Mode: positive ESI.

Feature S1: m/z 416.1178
85.030	4
95.051	5
109.030	4
109.066	3
120.046	4
122.062	2
123.044	6	C7H7O2+
125.061	4
127.041	5
135.118	3
137.062	4
138.056	2
149.048	7
165.044	5
166.050	100	C8H8NO3+
167.056	10
194.045	15	C9H8NO4+
195.053	2
208.060	15	C10H10NO4+
273.167	14
345.188	33
346.195	3
Call: C17H22NO11+; most likely C17H21NO11 as [M+H]+. No structure assigned. This scan alone may not settle the call. RT = 3.3 min

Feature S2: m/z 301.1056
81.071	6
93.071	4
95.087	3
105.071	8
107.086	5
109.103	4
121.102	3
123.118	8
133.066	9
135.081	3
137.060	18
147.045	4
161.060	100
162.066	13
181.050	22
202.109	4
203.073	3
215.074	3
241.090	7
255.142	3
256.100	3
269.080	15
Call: Neutral losses: CH4O to 269.080. Small ions: 107.086 C8H11+, 81.071 C6H9+. No formula scored well. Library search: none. RT = 3.3 min

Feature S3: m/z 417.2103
81.071	2
85.030	1
87.045	2
127.041	2
135.118	1
147.118	1
166.050	14
167.056	7	C5H11O6+
167.072	4
175.150	1
194.048	5
221.156	2
273.167	41	C12H26NaO5+
274.170	7
315.091	3
330.116	3
345.129	3
345.148	5
345.188	99	C15H30NaO7+ (C3H4O2 lost)
346.192	19
347.200	2
417.209	100	precursor
Call: Tentative composition C18H34NaO9+. Another ion of the same compound would help confirm this. RT = 3.3 min

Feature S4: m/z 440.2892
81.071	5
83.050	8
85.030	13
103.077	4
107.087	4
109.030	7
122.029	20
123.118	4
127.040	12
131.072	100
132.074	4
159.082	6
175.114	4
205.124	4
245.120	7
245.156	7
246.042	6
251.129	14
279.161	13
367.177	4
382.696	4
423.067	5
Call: Small ions: 127.040 C6H7O3+, 109.030 C6H5O2+, 83.050 C5H7O+. No formula scored well. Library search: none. RT = 3.3 min

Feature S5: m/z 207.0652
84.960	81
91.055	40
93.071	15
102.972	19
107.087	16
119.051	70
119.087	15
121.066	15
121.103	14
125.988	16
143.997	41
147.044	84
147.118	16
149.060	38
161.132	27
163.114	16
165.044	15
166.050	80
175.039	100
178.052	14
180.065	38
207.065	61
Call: The ion is C11H11O4+. This scan alone may not settle the call. Much of the strong signal is not assigned to this ion. RT = 3.3 min

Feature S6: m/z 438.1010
84.081	84	C5H10N+
97.102	15	C7H13+
121.103	6
125.098	19	C8H13O+
127.040	6	C6H7O3+
141.054	13	C5H10NaO3+
145.051	5	C6H9O4+
169.047	100	C6H10NaO4+
185.045	18	C8H9O5+
199.136	18
213.039	7	C9H9O6+
231.141	7
236.127	5
236.153	45
237.155	6
249.112	5
249.151	7
275.130	15
277.146	36
331.203	15
407.081	44
420.244	15
Call: C17H21NNaO11+; most likely C17H21NO11 as [M+Na]+. No structure assigned. Another ion of the same compound would help confirm this. RT = 3.2 min

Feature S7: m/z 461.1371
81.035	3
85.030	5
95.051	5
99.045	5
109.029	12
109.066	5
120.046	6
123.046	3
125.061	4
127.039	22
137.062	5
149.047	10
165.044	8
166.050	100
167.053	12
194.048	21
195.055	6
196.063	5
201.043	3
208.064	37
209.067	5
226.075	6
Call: Likely metal adduct ion. RT = 3.2 min

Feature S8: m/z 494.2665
85.030	6	C4H5O2+
127.040	3
148.112	11	C10H14N+
155.120	3
161.121	4
176.144	23	C12H18N+
177.149	6
188.143	12	C13H18N+
247.136	5
265.090	7
333.136	3
333.174	8
417.226	7
419.181	6
419.233	100	C26H31N2O3+ (C2H5NO2 lost)
420.236	41
421.245	5
467.282	3
476.254	91	C28H34N3O4+ (H2O lost)
477.258	49
478.267	7
494.265	80	precursor
Call: Likely Paraherquamide, CN1C(=O)C23CC4C1(CN2CCC3(C)O)CC1(C(O)=Nc2c1ccc1c2OC=CC(C)(C)O1)C4(C)C (C28H35N3O5, [M+H]+). RT = 3.2 min.
Possible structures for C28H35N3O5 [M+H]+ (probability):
Paraherquamide, CN1C(=O)C23CC4C1(CN2CCC3(C)O)CC1(C(O)=Nc2c1ccc1c2OC=CC(C)(C)O1)C4(C)C, p=74%
CN1C(=O)C23CCCCN2C(O)C12CC1(C(=O)Nc4c1ccc1c4OC=CC(C)(C)O1)C(C)(C)C2C3, p=6%
CN1C(=O)C23CCCC(O)N2CC12CC1(C(=O)Nc4c1ccc1c4OC=CC(C)(C)O1)C(C)(C)C2C3, p=4%
other, p=16%

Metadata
Species: Zea mays
MS platform: Q-Exactive
Study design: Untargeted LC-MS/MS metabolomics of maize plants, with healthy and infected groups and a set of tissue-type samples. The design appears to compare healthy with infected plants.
Method: Q-Exactive LC-MS/MS
Health: healthy
Title: 3D-Maize I
Keywords: Maize, Metabolomics, LC-MS/MS
